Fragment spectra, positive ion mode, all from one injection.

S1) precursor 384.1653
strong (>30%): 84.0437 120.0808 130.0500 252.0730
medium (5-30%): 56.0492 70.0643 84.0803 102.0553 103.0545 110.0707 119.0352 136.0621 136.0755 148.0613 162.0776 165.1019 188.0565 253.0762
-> Low-mass fragments fit 162.0776 C7H8N5+, 136.0755 C8H10NO+, 136.0621 C5H6N5+, 130.0500 C5H8NO3+, 120.0808 C8H10N+, 119.0352 C5H3N4+, 110.0707 C5H8N3+, 103.0545 C8H7+, 102.0553 C4H8NO2+, 84.0803 C5H10N+, 56.0492 C3H6N+. RT = 354 s

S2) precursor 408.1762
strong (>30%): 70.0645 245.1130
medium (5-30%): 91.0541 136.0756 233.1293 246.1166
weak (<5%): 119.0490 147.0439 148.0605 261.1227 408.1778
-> Likely Tyr-Pro-Glu, NC(Cc1ccc(O)cc1)C(=O)N1CCCC1C(=O)NC(CCC(=O)O)C(=O)O or a close isomer (C19H25N3O7, [M+H]+). Likely class: Polypeptides. RT = 359 s.
Ranked candidates for C19H25N3O7 [M+H]+: 0.77 Tyr-Pro-Glu, NC(Cc1ccc(O)cc1)C(=O)N1CCCC1C(=O)NC(CCC(=O)O)C(=O)O | 0.23 not listed
Peak formulas, by exact mass: m/z 70.0645 C4H8N+ | m/z 91.0541 C7H7+ | m/z 136.0756 C8H10NO+ | m/z 233.1293 C13H17N2O2+ loss of C6H9NO5 | m/z 245.1130 C10H17N2O5+ loss of C9H9NO2 | m/z 261.1227 C14H17N2O3+ loss of C5H9NO4 | m/z 408.1778 C19H26N3O7+ precursor

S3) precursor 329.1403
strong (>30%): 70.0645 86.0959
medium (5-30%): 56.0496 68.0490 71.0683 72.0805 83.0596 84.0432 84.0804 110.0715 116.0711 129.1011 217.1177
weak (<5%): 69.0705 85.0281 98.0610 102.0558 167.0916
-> Low-mass fragments fit 116.0711 C5H10NO2+, 110.0715 C5H8N3+, 86.0959 C5H12N+, 84.0804 C5H10N+, 72.0805 C4H10N+, 68.0490 C4H6N+, 56.0496 C3H6N+. RT = 375 s

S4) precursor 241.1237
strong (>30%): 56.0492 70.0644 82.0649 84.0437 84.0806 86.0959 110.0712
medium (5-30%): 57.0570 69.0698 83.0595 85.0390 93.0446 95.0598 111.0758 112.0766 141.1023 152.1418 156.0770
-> Low-mass fragments fit 110.0712 C5H8N3+, 69.0698 C5H9+. RT = 338 s

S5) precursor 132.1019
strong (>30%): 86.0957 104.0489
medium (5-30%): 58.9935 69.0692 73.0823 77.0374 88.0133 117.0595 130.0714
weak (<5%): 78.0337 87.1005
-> Likely formula C6H13NO2 ([M+H]+, ion C6H14NO2+). Likely class: Carboxylic acids and derivatives. A better scan would help confirm this. RT = 379 s.
Ranked candidates for C6H13NO2 [M+H]+: 0.30 Isoleucine, CCC(C)C(N)C(=O)O | 0.04 Leucine, CC(C)CC(N)C(=O)O | 0.03 Norleucine, CCCCC(N)C(=O)O | 0.63 not listed
Peak formulas, by exact mass: m/z 69.0692 C5H9+ loss of CH5NO2 | m/z 86.0957 C5H12N+ loss of CH2O2

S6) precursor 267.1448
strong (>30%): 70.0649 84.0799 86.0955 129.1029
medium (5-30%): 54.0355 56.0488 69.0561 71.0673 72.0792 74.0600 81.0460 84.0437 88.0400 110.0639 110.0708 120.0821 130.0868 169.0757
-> Low-mass fragments fit 130.0868 C6H12NO2+, 129.1029 C6H13N2O+, 110.0708 C5H8N3+, 74.0600 C3H8NO+, 70.0649 C4H8N+. RT = 371 s

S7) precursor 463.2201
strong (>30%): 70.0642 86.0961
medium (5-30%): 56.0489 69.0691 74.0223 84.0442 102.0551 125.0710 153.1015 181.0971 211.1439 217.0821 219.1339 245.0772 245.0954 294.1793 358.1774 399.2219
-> Low-mass fragments fit 125.0710 C6H9N2O+, 102.0551 C4H8NO2+, 86.0961 C5H12N+, 84.0442 C4H6NO+, 56.0489 C3H6N+. RT = 341 s

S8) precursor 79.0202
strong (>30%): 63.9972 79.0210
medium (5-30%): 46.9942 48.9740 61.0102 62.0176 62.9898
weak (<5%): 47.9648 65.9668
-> Composition C2H7OS+; not identified further. RT = 359 s.
Ranked candidates for C2H6OS [M+H]+: 0.09 Dimethyl sulfoxide, C[S+](C)[O-] | 0.07 2-Mercaptoethanol, OCCS | 0.04 methylsulfanyloxymethane, COSC | 0.04 C=S(C)O | 0.04 1-sulfanylethanol, CC(O)S | 0.72 not listed
Peak formulas, by exact mass: m/z 46.9942 CH3S+ loss of CH4O | m/z 48.9740 HOS+ loss of C2H6 | m/z 61.0102 C2H5S+ loss of H2O | m/z 62.9898 CH3OS+ loss of CH4 | m/z 79.0210 C2H7OS+ precursor

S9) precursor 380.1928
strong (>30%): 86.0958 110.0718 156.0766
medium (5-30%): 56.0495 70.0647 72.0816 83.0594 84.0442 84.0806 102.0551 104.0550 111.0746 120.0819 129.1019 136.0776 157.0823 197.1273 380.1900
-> Ion formula probably C17H26N5O5+. RT = 360 s.
Peak formulas, by exact mass: m/z 56.0495 C3H6N+ | m/z 70.0647 C4H8N+ | m/z 72.0816 C4H10N+ | m/z 83.0594 C4H7N2+ | m/z 84.0442 C4H6NO+ | m/z 84.0806 C5H10N+ | m/z 86.0958 C5H12N+ | m/z 102.0551 C4H8NO2+ | m/z 110.0718 C5H8N3+ | m/z 129.1019 C6H13N2O+ | m/z 156.0766 C6H10N3O2+ | m/z 197.1273 C8H15N5O+• | m/z 380.1900 C17H26N5O5+ precursor

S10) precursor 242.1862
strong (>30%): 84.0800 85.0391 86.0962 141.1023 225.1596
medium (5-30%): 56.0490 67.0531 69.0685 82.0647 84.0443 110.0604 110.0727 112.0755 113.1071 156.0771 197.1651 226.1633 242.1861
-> Likely formula C12H23N3O2 ([M+H]+, ion C12H24N3O2+). RT = 340 s.
Ranked candidates for C12H23N3O2 [M+H]+: 0.34 3-(4-aminobutyl)-6-(2-methylpropyl)piperazine-2,5-dione, CC(C)CC1NC(=O)C(CCCCN)NC1=O | 0.12 3-(4-aminobutyl)-6-[(2S)-butan-2-yl]piperazine-2,5-dione, CCC(C)C1NC(=O)C(CCCCN)NC1=O (in silico) | 0.54 not listed
Peak formulas, by exact mass: m/z 56.0490 C3H6N+ loss of C9H18N2O2 | m/z 82.0647 C5H8N+ loss of C7H16N2O2 | m/z 84.0443 C4H6NO+ loss of C8H18N2O | m/z 84.0800 C5H10N+ loss of C7H14N2O2 | m/z 85.0391 C3H5N2O+ loss of C9H19NO | m/z 86.0962 C5H12N+ loss of C7H12N2O2 | m/z 110.0604 C6H8NO+ loss of C6H16N2O | m/z 112.0755 C6H10NO+ loss of C6H14N2O | m/z 113.1071 C6H13N2+ loss of C6H11NO2 | m/z 141.1023 C7H13N2O+ loss of C5H11NO | m/z 156.0771 C6H10N3O2+ loss of C6H14 | m/z 197.1651 C11H21N2O+ loss of CH3NO | m/z 225.1596 C12H21N2O2+ loss of NH3 | m/z 242.1861 C12H24N3O2+ precursor

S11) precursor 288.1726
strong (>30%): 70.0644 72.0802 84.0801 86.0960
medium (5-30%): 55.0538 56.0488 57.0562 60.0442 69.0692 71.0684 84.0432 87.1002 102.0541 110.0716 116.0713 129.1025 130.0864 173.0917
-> Low-mass fragments fit 130.0864 C6H12NO2+, 129.1025 C6H13N2O+, 110.0716 C5H8N3+, 86.0960 C5H12N+, 72.0802 C4H10N+, 60.0442 C2H6NO+, 56.0488 C3H6N+, 55.0538 C4H7+. RT = 359 s

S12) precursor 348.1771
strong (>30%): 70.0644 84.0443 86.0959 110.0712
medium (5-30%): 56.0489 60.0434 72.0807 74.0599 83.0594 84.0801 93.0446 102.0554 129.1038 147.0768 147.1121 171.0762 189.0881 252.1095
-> Low-mass fragments fit 171.0762 C7H11N2O3+, 147.0768 C5H11N2O3+, 110.0712 C5H8N3+, 102.0554 C4H8NO2+, 93.0446 C5H5N2+, 86.0959 C5H12N+, 84.0443 C4H6NO+, 74.0599 C3H8NO+, 72.0807 C4H10N+, 56.0489 C3H6N+. RT = 360 s

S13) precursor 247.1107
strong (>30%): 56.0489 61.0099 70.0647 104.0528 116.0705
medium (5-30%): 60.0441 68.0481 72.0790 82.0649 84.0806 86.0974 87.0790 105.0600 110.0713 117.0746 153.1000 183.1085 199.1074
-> Likely Methionylproline, CSCCC(N)C(=O)N1CCCC1C(=O)O or a close isomer (C10H18N2O3S, [M+H]+). Likely class: Carboxylic acids and derivatives. RT = 339 s.
Ranked candidates for C10H18N2O3S [M+H]+: 0.71 Methionylproline, CSCCC(N)C(=O)N1CCCC1C(=O)O | 0.29 not listed
Peak formulas, by exact mass: m/z 56.0489 C3H6N+ loss of C7H13NO3S | m/z 60.0441 C2H6NO+ loss of C8H13NO2S | m/z 61.0099 C2H5S+ loss of C8H14N2O3 | m/z 70.0647 C4H8N+ loss of C6H11NO3S | m/z 82.0649 C5H8N+ loss of C5H11NO3S | m/z 84.0806 C5H10N+ loss of C5H9NO3S | m/z 86.0974 C5H12N+ loss of C5H7NO3S | m/z 104.0528 C4H10NS+ loss of C6H9NO3 | m/z 116.0705 C5H10NO2+ loss of C5H9NOS | m/z 199.1074 C9H15N2O3+ loss of CH4S

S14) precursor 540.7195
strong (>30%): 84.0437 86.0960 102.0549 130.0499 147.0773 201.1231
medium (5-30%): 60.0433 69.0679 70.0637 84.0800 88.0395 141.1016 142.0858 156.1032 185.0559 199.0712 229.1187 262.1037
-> Low-mass fragments fit 130.0499 C5H8NO3+, 102.0549 C4H8NO2+, 88.0395 C3H6NO2+, 86.0960 C5H12N+. RT = 372 s

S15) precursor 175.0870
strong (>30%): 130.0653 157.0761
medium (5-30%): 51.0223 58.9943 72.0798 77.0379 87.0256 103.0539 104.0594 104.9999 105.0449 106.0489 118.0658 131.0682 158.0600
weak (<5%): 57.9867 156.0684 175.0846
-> Ion formula probably C10H11N2O+. RT = 341 s.
Ranked candidates for C10H10N2O [M+H]+: 0.18 2-amino-1-(1H-indol-3-yl)ethanone, NCC(=O)c1c[nH]c2ccccc12 | 0.82 not listed
Peak formulas, by exact mass: m/z 51.0223 C4H3+ loss of C6H8N2O | m/z 77.0379 C6H5+ loss of C4H6N2O | m/z 103.0539 C8H7+ loss of C2H4N2O | m/z 105.0449 C6H5N2+ loss of C4H6O | m/z 118.0658 C8H8N+ loss of C2H3NO | m/z 130.0653 C9H8N+ loss of CH3NO | m/z 157.0761 C10H9N2+ loss of H2O | m/z 158.0600 C10H8NO+ loss of NH3 | m/z 175.0846 C10H11N2O+ precursor

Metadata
Species: Pseudomonas aeruginosa
MS platform: timsTOF Pro
Sample metadata: extract: methanol; strain: isolate MHH17546; time: grown to OD600 about 2; medium: LB medium; material: bacterial cell pellet; method: reversed-phase C18 LC-MS, ESI positive, timsTOF Pro
Study: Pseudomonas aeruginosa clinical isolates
